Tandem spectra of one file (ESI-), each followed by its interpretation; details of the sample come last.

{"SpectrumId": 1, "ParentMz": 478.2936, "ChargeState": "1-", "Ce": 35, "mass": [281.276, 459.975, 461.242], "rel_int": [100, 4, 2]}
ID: Ion formula probably C23H45NO7P-. RT 86.3 min.

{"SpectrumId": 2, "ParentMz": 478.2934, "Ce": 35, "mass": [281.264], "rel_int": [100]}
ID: Ion formula probably C23H45NO7P-. A better scan would help confirm this. RT 86.7 min.

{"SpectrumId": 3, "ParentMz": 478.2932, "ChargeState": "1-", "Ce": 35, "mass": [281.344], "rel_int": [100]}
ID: Ion formula probably C23H45NO7P-. A better scan would help confirm this. RT 86.4 min.

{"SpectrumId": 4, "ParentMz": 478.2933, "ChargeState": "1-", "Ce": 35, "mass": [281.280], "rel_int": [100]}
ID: Ion formula probably C23H45NO7P-. A better scan would help confirm this. RT 86.7 min.

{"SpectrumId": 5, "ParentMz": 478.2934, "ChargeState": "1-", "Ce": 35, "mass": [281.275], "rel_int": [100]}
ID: Ion formula probably C23H45NO7P-. A better scan would help confirm this. Much of the strong signal is not assigned to this ion. RT 86.5 min.

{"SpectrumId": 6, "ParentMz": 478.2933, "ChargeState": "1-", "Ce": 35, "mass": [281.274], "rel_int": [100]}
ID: Ion formula probably C23H45NO7P-. A better scan would help confirm this. RT 86.7 min.

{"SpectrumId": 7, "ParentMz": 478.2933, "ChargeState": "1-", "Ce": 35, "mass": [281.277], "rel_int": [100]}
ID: Ion formula probably C23H45NO7P-. A better scan would help confirm this. RT 86.8 min.

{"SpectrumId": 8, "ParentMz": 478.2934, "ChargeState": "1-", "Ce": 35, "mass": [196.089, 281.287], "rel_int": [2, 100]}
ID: Ion formula probably C23H45NO7P-. A better scan would help confirm this. RT 86.9 min.

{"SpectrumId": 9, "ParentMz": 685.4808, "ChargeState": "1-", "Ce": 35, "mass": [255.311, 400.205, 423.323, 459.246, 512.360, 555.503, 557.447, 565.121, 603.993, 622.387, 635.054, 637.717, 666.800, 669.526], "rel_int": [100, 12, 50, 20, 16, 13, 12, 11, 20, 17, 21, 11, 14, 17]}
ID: Ion formula probably C38H70O8P-. A better scan would help confirm this. Much of the strong signal is not assigned to this ion. RT 86.4 min.

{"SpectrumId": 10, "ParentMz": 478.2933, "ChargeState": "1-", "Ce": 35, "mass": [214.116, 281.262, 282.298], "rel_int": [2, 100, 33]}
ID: Ion formula probably C23H45NO7P-. A better scan would help confirm this. RT 86.5 min.

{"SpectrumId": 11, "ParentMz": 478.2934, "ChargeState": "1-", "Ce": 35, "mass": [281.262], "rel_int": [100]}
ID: Ion formula probably C23H45NO7P-. A better scan would help confirm this. RT 87.0 min.

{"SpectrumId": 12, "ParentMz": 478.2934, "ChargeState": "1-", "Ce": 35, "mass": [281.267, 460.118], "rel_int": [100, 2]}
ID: Ion formula probably C23H45NO7P-. A better scan would help confirm this. RT 86.3 min.

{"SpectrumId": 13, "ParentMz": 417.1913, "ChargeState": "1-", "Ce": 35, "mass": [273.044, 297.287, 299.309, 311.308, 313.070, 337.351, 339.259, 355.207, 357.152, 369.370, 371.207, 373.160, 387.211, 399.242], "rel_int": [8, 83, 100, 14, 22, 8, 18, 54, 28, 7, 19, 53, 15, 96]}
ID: Ion formula probably C23H29O7-. Much of the strong signal is not assigned to this ion. RT 87.1 min.

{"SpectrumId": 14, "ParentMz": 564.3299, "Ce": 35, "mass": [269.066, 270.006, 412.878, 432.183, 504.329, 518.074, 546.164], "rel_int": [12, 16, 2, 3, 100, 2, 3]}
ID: Tentative formulas, best first: C27H51NO9P- (score 0.87, explains 57%). RT 86.3 min.

{"SpectrumId": 15, "ParentMz": 478.2935, "ChargeState": "1-", "Ce": 35, "mass": [281.285], "rel_int": [100], "ion": ["C19H37O-"]}
ID: Tentatively the lipid LPE 18:1 (C23H46NO7P, [M-H]-). Estimated probability 0.61. RT 86.9 min.

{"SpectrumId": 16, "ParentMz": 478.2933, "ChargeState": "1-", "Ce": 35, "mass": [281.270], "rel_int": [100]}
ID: Ion formula probably C23H45NO7P-. A better scan would help confirm this. RT 86.4 min.

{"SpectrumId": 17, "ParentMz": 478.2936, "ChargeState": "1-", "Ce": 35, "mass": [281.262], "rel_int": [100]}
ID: Ion formula probably C23H45NO7P-. A better scan would help confirm this. RT 86.6 min.

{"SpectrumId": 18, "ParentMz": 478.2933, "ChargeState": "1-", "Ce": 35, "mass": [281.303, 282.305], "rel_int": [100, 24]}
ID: Ion formula probably C23H45NO7P-. Much of the strong signal is not assigned to this ion. RT 86.5 min.

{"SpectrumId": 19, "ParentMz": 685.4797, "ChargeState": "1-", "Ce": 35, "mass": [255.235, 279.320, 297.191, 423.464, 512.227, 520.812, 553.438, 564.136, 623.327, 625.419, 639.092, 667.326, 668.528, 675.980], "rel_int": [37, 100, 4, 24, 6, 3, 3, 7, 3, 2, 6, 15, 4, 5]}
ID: Ion formula probably C38H70O8P-. A better scan would help confirm this. Much of the strong signal is not assigned to this ion. RT 86.4 min.

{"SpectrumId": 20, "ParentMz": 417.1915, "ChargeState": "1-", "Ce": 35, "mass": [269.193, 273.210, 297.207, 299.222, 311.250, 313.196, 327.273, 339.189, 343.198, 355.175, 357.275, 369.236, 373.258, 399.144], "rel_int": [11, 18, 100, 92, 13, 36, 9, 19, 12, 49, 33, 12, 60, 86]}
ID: Ion formula probably C23H29O7-. A better scan would help confirm this. Much of the strong signal is not assigned to this ion. RT 87.2 min.

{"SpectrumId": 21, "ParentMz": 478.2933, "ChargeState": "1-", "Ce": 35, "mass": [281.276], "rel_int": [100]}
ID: Ion formula probably C23H45NO7P-. A better scan would help confirm this. RT 86.5 min.

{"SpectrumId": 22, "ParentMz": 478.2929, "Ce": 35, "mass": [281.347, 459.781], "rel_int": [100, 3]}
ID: Ion formula probably C23H45NO7P-. A better scan would help confirm this. Much of the strong signal is not assigned to this ion. RT 86.3 min.

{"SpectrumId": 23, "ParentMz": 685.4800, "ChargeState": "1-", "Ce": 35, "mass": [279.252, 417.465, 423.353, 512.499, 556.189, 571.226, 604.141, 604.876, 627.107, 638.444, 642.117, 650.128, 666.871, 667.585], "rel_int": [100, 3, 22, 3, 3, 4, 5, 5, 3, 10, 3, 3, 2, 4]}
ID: Ion formula probably C38H70O8P-. A better scan would help confirm this. Much of the strong signal is not assigned to this ion. RT 86.3 min.

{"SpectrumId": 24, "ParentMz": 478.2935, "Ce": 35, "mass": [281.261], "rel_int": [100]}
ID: Ion formula probably C23H45NO7P-. A better scan would help confirm this. RT 86.6 min.

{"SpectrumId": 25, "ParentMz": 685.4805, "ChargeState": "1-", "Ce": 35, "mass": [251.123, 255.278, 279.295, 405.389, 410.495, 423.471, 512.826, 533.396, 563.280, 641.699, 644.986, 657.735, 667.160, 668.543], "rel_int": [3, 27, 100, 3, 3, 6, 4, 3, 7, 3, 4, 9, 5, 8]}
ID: Ion formula probably C38H70O8P-. A better scan would help confirm this. Much of the strong signal is not assigned to this ion. RT 86.3 min.

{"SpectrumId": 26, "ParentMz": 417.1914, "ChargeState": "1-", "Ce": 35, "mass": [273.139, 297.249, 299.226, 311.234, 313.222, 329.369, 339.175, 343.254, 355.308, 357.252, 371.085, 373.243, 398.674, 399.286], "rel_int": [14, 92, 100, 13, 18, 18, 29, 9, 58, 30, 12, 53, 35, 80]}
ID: Ion formula probably C23H29O7-. A better scan would help confirm this. Much of the strong signal is not assigned to this ion. RT 87.2 min.

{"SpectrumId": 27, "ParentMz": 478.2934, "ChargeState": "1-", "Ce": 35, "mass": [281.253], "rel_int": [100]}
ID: Ion formula probably C23H45NO7P-. A better scan would help confirm this. RT 86.6 min.

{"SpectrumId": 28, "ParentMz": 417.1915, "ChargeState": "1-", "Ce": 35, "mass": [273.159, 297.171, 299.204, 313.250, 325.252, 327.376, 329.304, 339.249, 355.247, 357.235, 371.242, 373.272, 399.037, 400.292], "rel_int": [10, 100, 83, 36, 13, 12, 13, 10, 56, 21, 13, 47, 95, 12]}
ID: Ion formula probably C23H29O7-. Much of the strong signal is not assigned to this ion. RT 87.1 min.

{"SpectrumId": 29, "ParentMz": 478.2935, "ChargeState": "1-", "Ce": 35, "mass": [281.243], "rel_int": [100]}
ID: Ion formula probably C23H45NO7P-. A better scan would help confirm this. RT 86.8 min.

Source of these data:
Listed for the study as a whole: Petroselinum crispum, blank sample
Acquired on: LTQ-FT (Thermo Fisher Scientific)
Sample: cultivar: Paramount; treatment: cultivation shelf grown; tissue: root; organism: Petroselinum crispum
Dataset: LC-MS analysis of parsley
Accession: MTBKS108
